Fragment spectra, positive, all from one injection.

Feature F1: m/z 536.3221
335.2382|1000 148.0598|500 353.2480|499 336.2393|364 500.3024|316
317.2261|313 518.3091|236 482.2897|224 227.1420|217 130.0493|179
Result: Ion C29H46NO8+, likely [M+H]+ of C29H45NO8; structure open. Class: Steroids and steroid derivatives. (p = 0.92). It comes off at 4.4 min.
Ranked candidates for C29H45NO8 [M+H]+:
- CC(CCC(=O)NC(CCC(=O)O)C(=O)O)C1CCC2C3C(=O)CC4CC(O)CCC4(C)C3CC(O)C12C (in silico) 16%
- other 84%
Peaks:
- 518.3091 = C29H44NO7+ loss of H2O
- 482.2897 = C29H40NO5+ loss of 3 H2O
- 353.2480 = C24H33O2+
- 227.1420 = C16H19O+
- 148.0598 = C5H10NO4+
- 130.0493 = C5H8NO3+

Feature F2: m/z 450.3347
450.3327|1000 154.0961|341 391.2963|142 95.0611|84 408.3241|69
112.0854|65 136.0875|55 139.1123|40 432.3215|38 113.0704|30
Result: Mass differences fit H2O to 432.3215. Fragments with one fitting formula: 154.0961 C7H12N3O+, 113.0704 C5H9N2O+. No formula scored well. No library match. It comes off at 4.8 min.

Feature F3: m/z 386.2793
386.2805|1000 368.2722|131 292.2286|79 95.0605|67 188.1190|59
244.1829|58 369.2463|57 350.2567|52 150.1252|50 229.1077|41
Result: Composition C23H36N3O2+; not identified further. This scan alone may not settle the call. It comes off at 5.3 min.

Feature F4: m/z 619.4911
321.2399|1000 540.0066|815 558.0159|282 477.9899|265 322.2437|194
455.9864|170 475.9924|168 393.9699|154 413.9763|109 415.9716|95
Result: Composition C36H68NaO6+; not identified further. Some main peaks are unassigned, so the spectrum may be mixed. It comes off at 7.4 min.

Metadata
Organism or sample type: Homo sapiens
MS platform: impact
Clinical group: Crohn's disease
Material: feces
Treatment: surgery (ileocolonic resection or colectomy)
Data set: SEED Grants - IBD Fecal
Repository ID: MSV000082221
